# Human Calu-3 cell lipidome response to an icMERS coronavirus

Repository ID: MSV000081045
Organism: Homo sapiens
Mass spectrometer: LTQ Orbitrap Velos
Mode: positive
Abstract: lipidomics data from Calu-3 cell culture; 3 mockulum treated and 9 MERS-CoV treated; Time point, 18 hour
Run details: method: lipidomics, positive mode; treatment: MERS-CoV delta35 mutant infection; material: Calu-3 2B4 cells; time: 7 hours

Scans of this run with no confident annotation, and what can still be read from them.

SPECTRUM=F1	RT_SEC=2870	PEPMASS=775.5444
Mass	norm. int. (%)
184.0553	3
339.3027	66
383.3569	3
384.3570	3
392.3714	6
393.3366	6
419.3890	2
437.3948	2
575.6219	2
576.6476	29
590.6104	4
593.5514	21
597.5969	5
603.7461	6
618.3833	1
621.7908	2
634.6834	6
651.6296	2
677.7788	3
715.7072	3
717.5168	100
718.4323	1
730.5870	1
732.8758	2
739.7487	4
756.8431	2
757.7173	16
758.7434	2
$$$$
Ion formula probably C42H80O10P+. This scan alone may not settle the call. Some main peaks are unassigned, so the spectrum may be mixed.

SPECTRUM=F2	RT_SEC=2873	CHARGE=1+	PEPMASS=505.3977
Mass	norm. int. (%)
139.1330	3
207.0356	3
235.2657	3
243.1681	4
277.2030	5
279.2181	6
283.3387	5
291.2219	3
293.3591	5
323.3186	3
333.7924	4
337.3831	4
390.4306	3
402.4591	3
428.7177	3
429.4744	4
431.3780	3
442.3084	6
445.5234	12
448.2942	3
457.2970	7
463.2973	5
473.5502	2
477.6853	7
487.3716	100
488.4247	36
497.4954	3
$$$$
Ion formula probably C30H53N2O4+. This scan alone may not settle the call.

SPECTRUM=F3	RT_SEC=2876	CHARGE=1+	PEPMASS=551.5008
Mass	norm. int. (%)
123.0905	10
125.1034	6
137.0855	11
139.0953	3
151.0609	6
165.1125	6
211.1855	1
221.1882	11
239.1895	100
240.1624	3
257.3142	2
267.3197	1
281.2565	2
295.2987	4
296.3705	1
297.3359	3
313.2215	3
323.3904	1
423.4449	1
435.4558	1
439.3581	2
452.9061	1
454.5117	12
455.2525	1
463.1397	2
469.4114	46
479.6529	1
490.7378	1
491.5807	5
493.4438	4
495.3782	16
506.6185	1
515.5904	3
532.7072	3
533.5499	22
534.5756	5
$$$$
The ion is C35H67O4+. This scan alone may not settle the call. Some main peaks are unassigned, so the spectrum may be mixed.

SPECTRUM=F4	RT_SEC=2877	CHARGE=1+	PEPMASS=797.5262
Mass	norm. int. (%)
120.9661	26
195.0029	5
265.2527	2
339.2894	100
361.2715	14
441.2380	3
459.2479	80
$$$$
Ion formula probably C42H79NaO10P+.
Fragment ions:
m/z 195.0029 C3H9NaO6P+
m/z 339.2894 C21H39O3+
m/z 361.2715 C21H38NaO3+
m/z 459.2479 C21H41NaO7P+

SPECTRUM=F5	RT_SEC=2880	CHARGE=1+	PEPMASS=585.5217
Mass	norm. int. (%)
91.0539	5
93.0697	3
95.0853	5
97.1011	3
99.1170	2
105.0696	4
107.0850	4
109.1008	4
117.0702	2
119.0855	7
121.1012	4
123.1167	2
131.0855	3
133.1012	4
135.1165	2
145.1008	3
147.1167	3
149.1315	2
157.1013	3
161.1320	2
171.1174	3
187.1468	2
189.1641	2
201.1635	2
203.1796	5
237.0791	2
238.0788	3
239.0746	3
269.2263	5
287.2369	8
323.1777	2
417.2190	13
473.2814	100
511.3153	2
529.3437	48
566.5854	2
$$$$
Ion formula probably C39H69O3+. This scan alone may not settle the call. Some main peaks are unassigned, so the spectrum may be mixed.

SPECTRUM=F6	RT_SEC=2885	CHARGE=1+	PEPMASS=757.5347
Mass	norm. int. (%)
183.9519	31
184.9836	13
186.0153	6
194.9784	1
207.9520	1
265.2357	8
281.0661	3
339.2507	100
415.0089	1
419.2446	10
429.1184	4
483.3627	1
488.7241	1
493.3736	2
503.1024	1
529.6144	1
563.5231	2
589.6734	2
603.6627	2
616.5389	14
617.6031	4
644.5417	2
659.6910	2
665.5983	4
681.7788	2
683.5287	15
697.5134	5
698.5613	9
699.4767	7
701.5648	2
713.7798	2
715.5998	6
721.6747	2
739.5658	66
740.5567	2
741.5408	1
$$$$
Ion formula probably C42H78O9P+. This scan alone may not settle the call.

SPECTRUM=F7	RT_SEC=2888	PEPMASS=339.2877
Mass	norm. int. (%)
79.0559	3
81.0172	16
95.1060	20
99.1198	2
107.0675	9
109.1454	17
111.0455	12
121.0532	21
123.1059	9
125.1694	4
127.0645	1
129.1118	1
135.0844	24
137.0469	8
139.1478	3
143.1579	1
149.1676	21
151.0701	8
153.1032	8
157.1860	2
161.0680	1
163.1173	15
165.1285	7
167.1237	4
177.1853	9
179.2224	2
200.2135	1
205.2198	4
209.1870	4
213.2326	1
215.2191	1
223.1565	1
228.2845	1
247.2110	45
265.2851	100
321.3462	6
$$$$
Ion formula probably C21H39O3+. This scan alone may not settle the call. Some main peaks are unassigned, so the spectrum may be mixed.

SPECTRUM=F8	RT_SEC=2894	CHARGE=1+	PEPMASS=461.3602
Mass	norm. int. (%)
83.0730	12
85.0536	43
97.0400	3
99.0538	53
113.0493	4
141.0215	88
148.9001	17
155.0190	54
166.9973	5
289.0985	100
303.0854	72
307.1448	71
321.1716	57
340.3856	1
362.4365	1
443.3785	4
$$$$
The ion is C29H49O4+. This scan alone may not settle the call. Some main peaks are unassigned, so the spectrum may be mixed.

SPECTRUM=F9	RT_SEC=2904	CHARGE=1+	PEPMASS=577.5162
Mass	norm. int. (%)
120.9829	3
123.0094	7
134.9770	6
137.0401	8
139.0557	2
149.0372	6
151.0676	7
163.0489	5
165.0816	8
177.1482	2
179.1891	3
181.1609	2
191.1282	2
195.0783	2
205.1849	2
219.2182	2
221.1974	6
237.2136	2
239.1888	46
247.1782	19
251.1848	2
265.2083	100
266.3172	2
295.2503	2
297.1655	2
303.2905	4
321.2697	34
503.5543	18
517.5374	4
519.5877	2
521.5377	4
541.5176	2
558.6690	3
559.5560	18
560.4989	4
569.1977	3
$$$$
Ion formula probably C37H69O4+. This scan alone may not settle the call. Some main peaks are unassigned, so the spectrum may be mixed.

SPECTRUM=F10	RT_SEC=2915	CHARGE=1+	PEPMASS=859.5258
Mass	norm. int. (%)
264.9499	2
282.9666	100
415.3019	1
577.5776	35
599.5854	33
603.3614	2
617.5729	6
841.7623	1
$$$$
Ion formula probably C43H81NaO13P+. This scan alone may not settle the call.

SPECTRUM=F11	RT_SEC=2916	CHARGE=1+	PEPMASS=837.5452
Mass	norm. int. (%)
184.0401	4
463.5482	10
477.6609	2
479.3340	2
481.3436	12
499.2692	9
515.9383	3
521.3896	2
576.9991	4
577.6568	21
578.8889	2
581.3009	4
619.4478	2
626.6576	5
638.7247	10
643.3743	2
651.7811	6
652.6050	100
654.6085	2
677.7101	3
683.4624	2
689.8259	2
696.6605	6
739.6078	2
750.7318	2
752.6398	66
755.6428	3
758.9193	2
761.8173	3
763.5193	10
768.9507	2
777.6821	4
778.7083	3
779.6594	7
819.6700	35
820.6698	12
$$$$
Ion formula probably C43H82O13P+. This ion alone may not settle the call.

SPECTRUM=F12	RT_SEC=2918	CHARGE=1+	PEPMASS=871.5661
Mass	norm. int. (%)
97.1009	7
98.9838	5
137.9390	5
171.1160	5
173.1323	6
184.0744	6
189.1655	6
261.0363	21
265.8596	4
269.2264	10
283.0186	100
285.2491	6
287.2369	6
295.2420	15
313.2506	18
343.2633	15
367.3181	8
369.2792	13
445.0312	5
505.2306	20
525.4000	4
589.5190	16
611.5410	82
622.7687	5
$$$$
Fragments with one fitting formula: 173.1323 C13H17+, 171.1160 C13H15+, 97.1009 C7H13+. No formula scored well. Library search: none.

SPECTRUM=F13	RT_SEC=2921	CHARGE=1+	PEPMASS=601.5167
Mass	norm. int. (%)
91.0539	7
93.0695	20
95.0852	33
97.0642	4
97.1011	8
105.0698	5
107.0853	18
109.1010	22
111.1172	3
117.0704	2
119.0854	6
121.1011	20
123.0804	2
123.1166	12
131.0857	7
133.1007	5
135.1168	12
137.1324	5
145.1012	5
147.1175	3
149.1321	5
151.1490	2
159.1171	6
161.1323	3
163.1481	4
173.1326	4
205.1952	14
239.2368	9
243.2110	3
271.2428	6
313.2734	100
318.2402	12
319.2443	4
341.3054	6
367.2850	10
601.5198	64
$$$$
Ion formula probably C39H69O4+.
Fragment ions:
m/z 91.0539 C7H7+
m/z 93.0695 C7H9+
m/z 95.0852 C7H11+
m/z 97.0642 C6H9O+
m/z 97.1011 C7H13+
m/z 105.0698 C8H9+
m/z 107.0853 C8H11+
m/z 109.1010 C8H13+
m/z 119.0854 C9H11+
m/z 121.1011 C9H13+
m/z 123.1166 C9H15+
m/z 131.0857 C10H11+
m/z 133.1007 C10H13+
m/z 135.1168 C10H15+
m/z 137.1324 C10H17+
m/z 145.1012 C11H13+
m/z 149.1321 C11H17+
m/z 159.1171 C12H15+
m/z 173.1326 C13H17+
m/z 205.1952 C15H25+
m/z 239.2368 C16H31O+
m/z 271.2428 C20H31+
m/z 313.2734 C19H37O3+
m/z 341.3054 C21H41O3+
m/z 367.2850 C22H39O4+
m/z 601.5198 precursor

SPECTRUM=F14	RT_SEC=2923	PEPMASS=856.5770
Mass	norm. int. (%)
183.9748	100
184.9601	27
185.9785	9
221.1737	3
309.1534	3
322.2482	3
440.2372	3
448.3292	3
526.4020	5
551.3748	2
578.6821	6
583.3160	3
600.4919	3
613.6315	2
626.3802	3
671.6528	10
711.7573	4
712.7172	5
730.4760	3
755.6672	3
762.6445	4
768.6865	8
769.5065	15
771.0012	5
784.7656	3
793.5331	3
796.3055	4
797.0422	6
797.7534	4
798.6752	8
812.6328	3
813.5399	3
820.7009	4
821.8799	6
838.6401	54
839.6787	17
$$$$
Ion formula probably C43H85NO13P+. The selected precursor is its M+2 isotope peak.

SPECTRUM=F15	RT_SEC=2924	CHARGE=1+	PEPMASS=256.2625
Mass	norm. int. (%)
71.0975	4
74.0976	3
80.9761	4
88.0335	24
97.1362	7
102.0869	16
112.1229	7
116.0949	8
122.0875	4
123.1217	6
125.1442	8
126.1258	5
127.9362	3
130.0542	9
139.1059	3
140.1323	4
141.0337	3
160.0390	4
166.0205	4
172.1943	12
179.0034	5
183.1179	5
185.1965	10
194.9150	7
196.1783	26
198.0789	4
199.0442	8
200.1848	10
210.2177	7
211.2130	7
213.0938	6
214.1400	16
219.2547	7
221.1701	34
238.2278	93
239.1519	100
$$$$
Ion formula probably C16H34NO+. Some main peaks are unassigned, so the spectrum may be mixed.

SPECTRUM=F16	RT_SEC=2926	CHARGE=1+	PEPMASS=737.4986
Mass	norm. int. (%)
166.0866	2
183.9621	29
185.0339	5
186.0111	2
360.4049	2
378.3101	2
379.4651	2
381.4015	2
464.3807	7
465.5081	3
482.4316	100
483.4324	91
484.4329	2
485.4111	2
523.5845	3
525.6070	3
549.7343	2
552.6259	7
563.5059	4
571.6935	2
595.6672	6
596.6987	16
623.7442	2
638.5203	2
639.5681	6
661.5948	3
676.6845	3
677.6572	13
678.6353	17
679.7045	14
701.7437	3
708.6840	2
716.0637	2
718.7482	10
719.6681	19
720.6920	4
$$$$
Ion formula probably C44H70N2O5P+. This ion alone may not settle the call.
